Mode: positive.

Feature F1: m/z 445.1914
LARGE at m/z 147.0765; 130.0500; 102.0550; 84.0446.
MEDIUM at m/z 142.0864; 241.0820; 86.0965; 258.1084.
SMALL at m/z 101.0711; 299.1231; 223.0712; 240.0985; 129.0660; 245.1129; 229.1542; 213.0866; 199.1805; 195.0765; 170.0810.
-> Reads as magnesium adduct ion (MgC16H36NO9Cl+). (p = 0.55). It comes off at 1.5 min.

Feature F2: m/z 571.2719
LARGE at m/z 187.1078 [C8H15N2O3+].
MEDIUM at m/z 268.0927 [C11H14N3O5+]; 367.1614; 286.1030 [C11H16N3O6+].
SMALL at m/z 185.0559 [C7H9N2O4+]; 240.0982 [C10H14N3O4+]; 339.1661; 258.1087 [C10H16N3O5+]; 385.1731; 507.2529.
-> C24H39N6O10+; most likely C24H38N6O10 as [M+H]+. No structure assigned. (p = 0.83). It comes off at 1.5 min.

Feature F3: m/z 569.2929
LARGE at m/z 569.2928 [C25H41N6O9+ (precursor)]; 227.1020 [C10H15N2O4+].
MEDIUM at m/z 199.1078 [C9H15N2O3+]; 324.1551 [C15H22N3O5+]; 552.2678 [C25H38N5O9+ (NH3 lost)]; 133.0608 [C4H9N2O3+]; 110.0713 [C5H8N3+].
SMALL at m/z 86.0966 [C5H12N+]; 126.0551 [C6H8NO2+]; 98.0601 [C5H8NO+]; 195.1128 [C10H15N2O2+]; 340.1869 [C16H26N3O5+]; 102.0549 [C4H8NO2+]; 437.2408; 472.2412 [C20H34N5O8+ (C5H7NO lost)]; 246.1449 [C10H20N3O4+]; 409.2462; 215.1393 [C10H19N2O3+]; 455.2052; 197.1284 [C10H17N2O2+]; 167.1182 [C9H15N2O+]; 84.0445 [C4H6NO+].
-> C25H41N6O9+; most likely C25H40N6O9 as [M+H]+. No structure assigned. Class: Polypeptides. (p = 0.86). It comes off at 1.5 min.
Candidates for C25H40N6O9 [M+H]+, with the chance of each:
- CCC(C)C(NC(=O)C(CCC(=O)O)NC(=O)C1CCCN1C(=O)C1CCCN1)C(=O)NC(CC(N)=O)C(=O)O, p=0.20
- CC(C)CC(NC(=O)C(CCC(=O)O)NC(=O)C1CCCN1C(=O)C1CCCN1)C(=O)NC(CC(N)=O)C(=O)O (in silico), p=0.04
- other, p=0.76

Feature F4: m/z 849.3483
LARGE at m/z 245.0770; 86.0966 [C5H12N+].
MEDIUM at m/z 244.0930; 231.0978; 203.1025 [C8H15N2O4+]; 346.1242; 358.1611; 84.0446 [C4H6NO+]; 262.1030 [C9H16N3O6+]; 227.0668; 102.0551 [C4H8NO2+]; 475.1664; 242.1500 [C11H20N3O3+]; 197.1284 [C10H17N2O2+]; 134.0447 [C4H8NO4+]; 217.0833 [C9H9N6O+].
SMALL at m/z 140.0706 [C7H10NO2+]; 588.2542; 199.0715 [C8H11N2O4+]; 328.1129; 185.0916 [C8H13N2O3+]; 457.1557.
-> C33H53N8O18+; most likely C33H52N8O18 as [M+H]+. No structure assigned. (p = 0.86). It comes off at 1.6 min.

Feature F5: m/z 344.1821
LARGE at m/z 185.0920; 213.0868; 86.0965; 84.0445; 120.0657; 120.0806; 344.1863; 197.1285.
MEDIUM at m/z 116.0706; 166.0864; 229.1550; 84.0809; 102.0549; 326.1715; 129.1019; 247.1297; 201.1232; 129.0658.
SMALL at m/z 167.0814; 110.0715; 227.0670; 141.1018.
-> Losses from the precursor: H2O to 326.1715, C8H13NO5 to 141.1018. Formula candidates: C15H26N3O6+, score 0.83. Top candidate: [M+H]+ of C15H25N3O6. If C15H26N3O6+: fragments: 326.1715 C15H24N3O5+, 247.1297 C10H19N2O5+, 229.1550 C11H21N2O3+, 227.0670 C9H11N2O5+, 213.0868 C9H13N2O4+, 201.1232 C9H17N2O3+, 197.1285 C10H17N2O2+, 185.0920 C8H13N2O3+, 167.0814 C8H11N2O2+, 166.0864 C9H12NO2+, 141.1018 C7H13N2O+, 129.1019 C6H13N2O+, 129.0658 C5H9N2O2+, 120.0806 C8H10N+, 120.0657 C4H10NO3+, 116.0706 C5H10NO2+, 110.0715 C5H8N3+, 102.0549 C4H8NO2+, 86.0965 C5H12N+, 84.0809 C5H10N+, 84.0445 C4H6NO+. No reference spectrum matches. It comes off at 1.6 min.

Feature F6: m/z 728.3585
LARGE at m/z 243.1089; 226.0825; 132.0768 [C4H10N3O2+]; 229.1548 [C11H21N2O3+].
MEDIUM at m/z 372.1514; 500.2099 [C19H30N7O9+]; 209.0558 [C9H9N2O4+]; 87.0553 [C3H7N2O+]; 84.0446 [C4H6NO+]; 355.1257; 389.1785; 132.1020 [C6H14NO2+].
SMALL at m/z 339.2027; 240.0979 [C10H14N3O4+]; 483.1841; 258.1084 [C10H16N3O5+]; 338.0988; 129.0658 [C5H9N2O2+]; 115.0503 [C4H7N2O2+]; 241.0823; 466.1583; 296.0876.
-> C30H50N9O12+; most likely C30H49N9O12 as [M+H]+. No structure assigned. (p = 0.79). It comes off at 1.6 min.

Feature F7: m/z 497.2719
LARGE at m/z 230.1136 [C9H16N3O4+].
MEDIUM at m/z 155.0815 [C7H11N2O2+]; 127.0866 [C6H11N2O+].
SMALL at m/z 213.0870 [C9H13N2O4+]; 133.0607 [C4H9N2O3+]; 86.0965 [C5H12N+]; 497.2724 [C22H37N6O7+ (precursor)]; 240.1705; 268.1653.
-> [M+H]+ of C22H36N6O7; a weak lead is CCC(C)C(NC(=O)C1CCCN1C(=O)CN)C(=O)N1CCCC1C(=O)NC(CC(N)=O)C(=O)O or something close to it. Class: Polypeptides. (p = 0.52). It comes off at 1.6 min.
Candidates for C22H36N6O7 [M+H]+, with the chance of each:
- CCC(C)C(NC(=O)C1CCCN1C(=O)CN)C(=O)N1CCCC1C(=O)NC(CC(N)=O)C(=O)O, p=0.30
- CC(C)CC(NC(=O)C1CCCN1C(=O)CN)C(=O)N1CCCC1C(=O)NC(CC(N)=O)C(=O)O (in silico), p=0.10
- other, p=0.60

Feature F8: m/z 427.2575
LARGE at m/z 215.1394 [C10H19N2O3+].
MEDIUM at m/z 427.2560 [C20H35N4O6+ (precursor)]; 183.1493 [C10H19N2O+]; 211.1443 [C11H19N2O2+].
SMALL at m/z 86.0966 [C5H12N+]; 330.2024 [C15H28N3O5+ (C5H7NO lost)]; 169.1337 [C9H17N2O+]; 126.0550 [C6H8NO2+]; 98.0601 [C5H8NO+]; 140.0706 [C7H10NO2+]; 217.1187 [C9H17N2O4+]; 312.1909 [C15H26N3O4+]; 308.1958 [C16H26N3O3+]; 195.1130; 314.1699; 185.0921; 167.1178; 233.1496; 292.1303; 167.0815.
-> Best ion formula, uncertain: C20H35N4O6+. May be an in-source fragment. (p = 0.83). It comes off at 1.6 min.

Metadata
The study covers: Pseudomonas, Bacillus
Mass spectrometer: Q Exactive
Sample: strain: 1606; medium: LB; time: 96 hours
Study: Pseud Bac timecourse
